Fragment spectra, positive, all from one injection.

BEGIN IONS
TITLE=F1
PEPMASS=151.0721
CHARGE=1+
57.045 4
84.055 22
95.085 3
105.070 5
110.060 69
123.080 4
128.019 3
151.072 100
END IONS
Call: Small ions: 110.060 C6H8NO+, 84.055 C3H6N3+, 57.045 C2H5N2+. tR 1.5 min.

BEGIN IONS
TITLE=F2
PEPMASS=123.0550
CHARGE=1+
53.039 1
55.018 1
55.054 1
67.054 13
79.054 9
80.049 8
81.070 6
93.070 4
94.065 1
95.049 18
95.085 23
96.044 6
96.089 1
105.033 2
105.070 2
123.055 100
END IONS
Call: The ion is C6H7N2O+. tR 1.5 min.

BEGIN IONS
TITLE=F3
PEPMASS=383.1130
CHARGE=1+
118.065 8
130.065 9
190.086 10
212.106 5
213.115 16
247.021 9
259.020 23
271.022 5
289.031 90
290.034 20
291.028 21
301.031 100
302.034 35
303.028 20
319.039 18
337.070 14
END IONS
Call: Losses from the precursor: C2H6O to 337.070. Small ions: 130.065 C9H8N+, 118.065 C8H8N+. tR 1.6 min.

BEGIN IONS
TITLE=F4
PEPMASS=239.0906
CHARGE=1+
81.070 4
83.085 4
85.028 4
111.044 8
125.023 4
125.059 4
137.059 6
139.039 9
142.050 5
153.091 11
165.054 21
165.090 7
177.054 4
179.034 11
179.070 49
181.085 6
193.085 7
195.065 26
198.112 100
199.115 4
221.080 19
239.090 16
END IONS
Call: Likely formula C12H14O5 ([M+H]+, ion C12H15O5+). tR 1.5 min.
Annotated peaks: m/z 239.090 C12H15O5+ (precursor) | m/z 221.080 C12H13O4+ loss of H2O | m/z 195.065 C10H11O4+ loss of C2H4O | m/z 193.085 C11H13O3+ loss of CH2O2 | m/z 181.085 C10H13O3+ loss of C2H2O2 | m/z 179.070 C10H11O3+ loss of C2H4O2 | m/z 179.034 C9H7O4+ loss of C3H8O | m/z 177.054 C10H9O3+ loss of C2H6O2 | m/z 165.090 C10H13O2+ loss of C2H2O3 | m/z 165.054 C9H9O3+ loss of C3H6O2 | m/z 153.091 C9H13O2+ loss of C3H2O3 | m/z 139.039 C7H7O3+ | m/z 137.059 C8H9O2+ | m/z 125.059 C7H9O2+ | m/z 125.023 C6H5O3+ | m/z 111.044 C6H7O2+ | m/z 85.028 C4H5O2+ | m/z 83.085 C6H11+ | m/z 81.070 C6H9+

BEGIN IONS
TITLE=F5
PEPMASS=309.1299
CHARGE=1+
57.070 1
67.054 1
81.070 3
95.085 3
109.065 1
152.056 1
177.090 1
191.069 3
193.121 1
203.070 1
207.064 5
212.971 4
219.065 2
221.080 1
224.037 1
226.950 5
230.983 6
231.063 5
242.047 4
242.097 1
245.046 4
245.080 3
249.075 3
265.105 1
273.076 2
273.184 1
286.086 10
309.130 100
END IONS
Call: Tentative composition C14H22NaO6+. This ion alone may not settle the call. tR 1.6 min.

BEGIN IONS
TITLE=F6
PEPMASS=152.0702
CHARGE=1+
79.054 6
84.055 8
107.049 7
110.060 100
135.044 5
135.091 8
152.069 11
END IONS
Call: [M+H]+ of C8H9NO2; best candidate, uncertain: Acetaminophen, CC(=O)Nc1ccc(O)cc1. tR 1.5 min.
Candidates for C8H9NO2 [M+H]+, with the chance of each: Acetaminophen, CC(=O)Nc1ccc(O)cc1 0.51 | 3-Acetamidophenol, CC(=O)Nc1cccc(O)c1 0.13 | N-(6-oxocyclohexa-1,4-dien-1-yl)acetamide, CC(=O)NC1=CCC=CC1=O 0.03 | other 0.33
Annotated peaks: m/z 152.069 C8H10NO2+ (precursor) | m/z 135.044 C8H7O2+ loss of NH3 | m/z 110.060 C6H8NO+ loss of C2H2O | m/z 107.049 C7H7O+ loss of CH3NO | m/z 79.054 C6H7+ loss of C2H3NO2

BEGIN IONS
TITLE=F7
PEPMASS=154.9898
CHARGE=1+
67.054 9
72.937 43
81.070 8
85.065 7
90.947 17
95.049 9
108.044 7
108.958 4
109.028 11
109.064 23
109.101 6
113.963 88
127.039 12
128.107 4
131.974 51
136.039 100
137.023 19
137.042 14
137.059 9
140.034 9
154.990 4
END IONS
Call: Reads as iron adduct ion (FeC4H7N2O+). tR 1.4 min.

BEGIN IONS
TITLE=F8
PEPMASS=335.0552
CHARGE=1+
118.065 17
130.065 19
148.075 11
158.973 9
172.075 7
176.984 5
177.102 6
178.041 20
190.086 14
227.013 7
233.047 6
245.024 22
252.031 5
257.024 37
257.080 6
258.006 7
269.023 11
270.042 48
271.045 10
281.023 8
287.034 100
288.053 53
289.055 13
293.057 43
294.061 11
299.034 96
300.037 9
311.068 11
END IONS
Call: Likely formula C13H16Cl2N2O4 ([M+H]+, ion C13H17Cl2N2O4+). Likely class: Benzene and substituted derivatives. tR 1.5 min.
Candidates for C13H16Cl2N2O4 [M+H]+, with the chance of each: CC(=O)Nc1ccc(C(O)C(CO)NC(=O)C(Cl)Cl)cc1 0.50 | other 0.50
Annotated peaks: m/z 299.034 C13H13Cl2N2O2+ loss of 2 H2O | m/z 293.057 C12H17Cl2NO3+• | m/z 287.034 C12H13Cl2N2O2+ loss of CH4O2 | m/z 281.023 C13H11Cl2N2O+ loss of 3 H2O | m/z 269.023 C12H11Cl2N2O+ loss of CH6O3 | m/z 257.024 C11H11Cl2N2O+ loss of C2H6O3 | m/z 245.024 C10H11Cl2N2O+ loss of C3H6O3 | m/z 233.047 C12H10ClN2O+ | m/z 227.013 C10H9Cl2N2+ | m/z 190.086 C11H12NO2+ | m/z 178.041 C10H9ClN+ | m/z 177.102 C10H13N2O+ | m/z 172.075 C11H10NO+ | m/z 148.075 C9H10NO+ | m/z 130.065 C9H8N+ | m/z 118.065 C8H8N+

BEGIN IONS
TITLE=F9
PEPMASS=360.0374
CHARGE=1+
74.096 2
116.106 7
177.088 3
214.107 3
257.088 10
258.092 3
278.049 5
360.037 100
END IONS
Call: Small ions: 116.106 C6H14NO+, 74.096 C4H12N+. tR 1.5 min.

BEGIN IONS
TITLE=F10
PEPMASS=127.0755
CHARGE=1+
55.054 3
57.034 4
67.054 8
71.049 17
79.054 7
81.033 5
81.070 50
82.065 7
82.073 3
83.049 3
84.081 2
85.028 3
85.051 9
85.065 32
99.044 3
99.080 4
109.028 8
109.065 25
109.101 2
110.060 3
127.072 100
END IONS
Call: Losses from the precursor: H2O to 109.065, C2H2O to 85.065, CH2O2 to 81.070, C2H4O2 to 67.054. Small ions: 109.065 C7H9O+, 99.080 C6H11O+, 99.044 C5H7O2+, 85.065 C5H9O+, 85.028 C4H5O2+, 83.049 C5H7O+, 82.065 C5H8N+, 81.070 C6H9+, 81.033 C5H5O+, 79.054 C6H7+, 71.049 C4H7O+, 67.054 C5H7+, 57.034 C3H5O+, 55.054 C4H7+. tR 1.6 min.

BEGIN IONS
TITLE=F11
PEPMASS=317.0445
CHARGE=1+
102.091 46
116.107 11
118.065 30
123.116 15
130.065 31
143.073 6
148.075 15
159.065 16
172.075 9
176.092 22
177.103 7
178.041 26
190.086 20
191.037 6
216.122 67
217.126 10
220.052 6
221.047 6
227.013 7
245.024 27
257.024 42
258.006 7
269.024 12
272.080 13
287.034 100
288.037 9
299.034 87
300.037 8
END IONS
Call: Likely formula C13H14Cl2N2O3 ([M+H]+, ion C13H15Cl2N2O3+). tR 1.6 min.
Annotated peaks: m/z 299.034 C13H13Cl2N2O2+ loss of H2O | m/z 287.034 C12H13Cl2N2O2+ loss of CH2O | m/z 269.024 C12H11Cl2N2O+ loss of CH4O2 | m/z 257.024 C11H11Cl2N2O+ loss of C2H4O2 | m/z 245.024 C10H11Cl2N2O+ loss of C3H4O2 | m/z 227.013 C10H9Cl2N2+ loss of C3H6O3 | m/z 221.047 C11H10ClN2O+ loss of C2H5ClO2 | m/z 220.052 C12H11ClNO+ loss of CH4ClNO2 | m/z 191.037 C10H8ClN2+ | m/z 190.086 C11H12NO2+ | m/z 178.041 C10H9ClN+ | m/z 172.075 C11H10NO+ | m/z 148.075 C9H10NO+ | m/z 130.065 C9H8N+ | m/z 123.116 C9H15+ | m/z 118.065 C8H8N+ | m/z 102.091 C5H12NO+

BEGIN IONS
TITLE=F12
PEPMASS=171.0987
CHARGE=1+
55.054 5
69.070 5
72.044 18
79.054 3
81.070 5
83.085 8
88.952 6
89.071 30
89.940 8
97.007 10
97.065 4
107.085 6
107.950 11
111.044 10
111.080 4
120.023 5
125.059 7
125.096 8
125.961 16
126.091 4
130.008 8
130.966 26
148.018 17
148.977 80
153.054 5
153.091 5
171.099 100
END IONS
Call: Small ions: 125.059 C7H9O2+, 111.044 C6H7O2+, 97.065 C6H9O+. tR 1.6 min.

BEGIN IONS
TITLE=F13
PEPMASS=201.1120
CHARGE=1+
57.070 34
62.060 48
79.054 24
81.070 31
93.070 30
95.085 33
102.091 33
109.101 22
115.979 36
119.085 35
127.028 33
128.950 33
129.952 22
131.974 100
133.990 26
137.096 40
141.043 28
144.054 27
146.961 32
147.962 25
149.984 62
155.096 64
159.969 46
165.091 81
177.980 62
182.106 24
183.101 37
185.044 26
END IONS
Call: Likely formula C10H16O4 ([M+H]+, ion C10H17O4+). tR 1.6 min.

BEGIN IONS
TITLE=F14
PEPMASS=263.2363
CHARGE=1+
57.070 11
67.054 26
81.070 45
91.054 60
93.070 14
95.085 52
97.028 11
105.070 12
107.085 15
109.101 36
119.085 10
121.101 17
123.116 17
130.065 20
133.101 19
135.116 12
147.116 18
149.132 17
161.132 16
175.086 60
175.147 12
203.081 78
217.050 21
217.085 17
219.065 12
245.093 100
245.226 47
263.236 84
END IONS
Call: The ion is C18H31O+. tR 1.5 min.
Annotated peaks: m/z 263.236 C18H31O+ (precursor) | m/z 245.226 C18H29+ loss of H2O | m/z 175.147 C13H19+ loss of C5H12O | m/z 161.132 C12H17+ | m/z 149.132 C11H17+ | m/z 135.116 C10H15+ | m/z 123.116 C9H15+ | m/z 119.085 C9H11+ | m/z 109.101 C8H13+ | m/z 107.085 C8H11+ | m/z 105.070 C8H9+ | m/z 95.085 C7H11+ | m/z 93.070 C7H9+ | m/z 91.054 C7H7+ | m/z 81.070 C6H9+ | m/z 67.054 C5H7+ | m/z 57.070 C4H9+

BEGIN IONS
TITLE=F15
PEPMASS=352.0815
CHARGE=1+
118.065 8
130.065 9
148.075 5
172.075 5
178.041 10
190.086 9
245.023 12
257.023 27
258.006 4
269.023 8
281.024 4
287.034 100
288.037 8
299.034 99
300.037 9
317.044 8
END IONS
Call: [M+NH4]+ of C13H16Cl2N2O4; best candidate, uncertain: CC(=O)Nc1ccc(C(O)C(CO)NC(=O)C(Cl)Cl)cc1. Likely class: Benzene and substituted derivatives. tR 1.6 min.
Candidates for C13H16Cl2N2O4 [M+NH4]+, with the chance of each: CC(=O)Nc1ccc(C(O)C(CO)NC(=O)C(Cl)Cl)cc1 0.67 | CC(=O)Nc1cccc(C(O)C(CO)NC(=O)C(Cl)Cl)c1 (in silico) 0.03 | other 0.30
Annotated peaks: m/z 317.044 C13H15Cl2N2O3+ loss of H2O + NH3 | m/z 299.034 C13H13Cl2N2O2+ loss of 2 H2O + NH3 | m/z 287.034 C12H13Cl2N2O2+ loss of CH7NO2 | m/z 281.024 C13H11Cl2N2O+ loss of H9NO3 | m/z 269.023 C12H11Cl2N2O+ loss of CH9NO3 | m/z 257.023 C11H11Cl2N2O+ loss of C2H9NO3 | m/z 245.023 C10H11Cl2N2O+ | m/z 190.086 C11H12NO2+ | m/z 178.041 C10H9ClN+ | m/z 172.075 C11H10NO+ | m/z 148.075 C9H10NO+ | m/z 130.065 C9H8N+ | m/z 118.065 C8H8N+

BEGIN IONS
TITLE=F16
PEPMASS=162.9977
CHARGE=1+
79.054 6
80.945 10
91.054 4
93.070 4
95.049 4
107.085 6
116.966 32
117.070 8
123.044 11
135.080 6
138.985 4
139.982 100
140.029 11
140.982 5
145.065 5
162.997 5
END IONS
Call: Reads as inorganic or metal-containing ion. A better scan would help confirm this. tR 1.6 min.

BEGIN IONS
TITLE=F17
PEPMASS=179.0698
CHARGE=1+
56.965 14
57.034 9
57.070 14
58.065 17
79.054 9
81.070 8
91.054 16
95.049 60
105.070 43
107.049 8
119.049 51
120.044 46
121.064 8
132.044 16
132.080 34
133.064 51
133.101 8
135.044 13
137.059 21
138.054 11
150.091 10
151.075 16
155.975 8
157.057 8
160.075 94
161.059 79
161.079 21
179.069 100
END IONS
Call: Likely formula C10H10O3 ([M+H]+, ion C10H11O3+). tR 1.7 min.
Annotated peaks: m/z 179.069 C10H11O3+ (precursor) | m/z 161.059 C10H9O2+ loss of H2O | m/z 151.075 C9H11O2+ loss of CO | m/z 137.059 C8H9O2+ loss of C2H2O | m/z 135.044 C8H7O2+ loss of C2H4O | m/z 133.064 C9H9O+ loss of CH2O2 | m/z 121.064 C8H9O+ loss of C2H2O2 | m/z 119.049 C8H7O+ loss of C2H4O2 | m/z 107.049 C7H7O+ loss of C3H4O2 | m/z 105.070 C8H9+ loss of C2H2O3 | m/z 95.049 C6H7O+ loss of C4H4O2 | m/z 91.054 C7H7+ loss of C3H4O3 | m/z 81.070 C6H9+ loss of C4H2O3 | m/z 79.054 C6H7+ | m/z 57.034 C3H5O+

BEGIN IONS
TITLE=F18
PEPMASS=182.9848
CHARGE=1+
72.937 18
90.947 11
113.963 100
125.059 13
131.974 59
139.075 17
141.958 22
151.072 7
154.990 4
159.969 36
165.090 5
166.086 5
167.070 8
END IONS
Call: Reads as inorganic or metal-containing ion. tR 1.6 min.

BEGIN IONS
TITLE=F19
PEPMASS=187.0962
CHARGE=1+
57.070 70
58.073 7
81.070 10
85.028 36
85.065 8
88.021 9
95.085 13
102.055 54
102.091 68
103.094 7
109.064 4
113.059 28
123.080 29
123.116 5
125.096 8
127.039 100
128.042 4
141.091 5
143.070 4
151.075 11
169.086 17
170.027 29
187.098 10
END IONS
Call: Likely formula C9H14O4 ([M+H]+, ion C9H15O4+). tR 1.6 min.
Annotated peaks: m/z 187.098 C9H15O4+ (precursor) | m/z 169.086 C9H13O3+ loss of H2O | m/z 151.075 C9H11O2+ loss of 2 H2O | m/z 143.070 C7H11O3+ loss of C2H4O | m/z 141.091 C8H13O2+ loss of CH2O2 | m/z 127.039 C6H7O3+ loss of C3H8O | m/z 125.096 C8H13O+ loss of CH2O3 | m/z 123.080 C8H11O+ loss of CH2O2 + H2O | m/z 113.059 C6H9O2+ loss of C3H6O2 | m/z 109.064 C7H9O+ loss of C2H6O3 | m/z 95.085 C7H11+ loss of C2H4O4 | m/z 85.065 C5H9O+ | m/z 85.028 C4H5O2+ | m/z 81.070 C6H9+ | m/z 57.070 C4H9+

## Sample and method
Source: Alternaria
Instrument: Q Exactive
Study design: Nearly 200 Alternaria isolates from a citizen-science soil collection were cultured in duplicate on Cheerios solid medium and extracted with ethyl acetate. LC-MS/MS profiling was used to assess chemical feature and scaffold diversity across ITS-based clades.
Time: 3 weeks
Extract: ethyl acetate
Material: fungal culture extract
Method: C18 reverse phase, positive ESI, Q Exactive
Data set: Chemical and Genetic Fungal Diversity
Keywords: LCMS, ALTERNARIA
